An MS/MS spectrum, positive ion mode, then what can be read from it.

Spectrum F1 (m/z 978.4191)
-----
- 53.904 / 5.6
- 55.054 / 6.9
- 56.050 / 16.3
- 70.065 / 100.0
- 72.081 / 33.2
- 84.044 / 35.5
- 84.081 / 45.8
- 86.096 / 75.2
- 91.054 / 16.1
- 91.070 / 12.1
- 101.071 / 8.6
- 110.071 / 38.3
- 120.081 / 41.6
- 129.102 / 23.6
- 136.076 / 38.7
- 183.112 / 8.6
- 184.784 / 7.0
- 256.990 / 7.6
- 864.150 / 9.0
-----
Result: By mass alone: 136.076 C8H10NO+, 110.071 C5H8N3+, 101.071 C4H9N2O+, 91.054 C7H7+, 86.096 C5H12N+, 84.081 C5H10N+, 84.044 C4H6NO+, 72.081 C4H10N+, 70.065 C4H8N+, 56.050 C3H6N+, 55.054 C4H7+. Commonly read as 136.076 (tyrosine immonium), 110.071 (histidine immonium), 91.054 (benzyl or tropylium), though other structures fit. No formula scored well. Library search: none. It comes off at 342 s.

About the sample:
Sample origin: Mus musculus
Instrument: Q Exactive
Preparation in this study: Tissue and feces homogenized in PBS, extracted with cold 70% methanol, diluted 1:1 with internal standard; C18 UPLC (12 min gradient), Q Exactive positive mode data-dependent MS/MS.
This injection: genotype: Baat knockout; extract: 70% methanol; material: liver
Study: BAAT knockout mouse metabolome
Tags: Mouse, bile acid, BAAT
Repository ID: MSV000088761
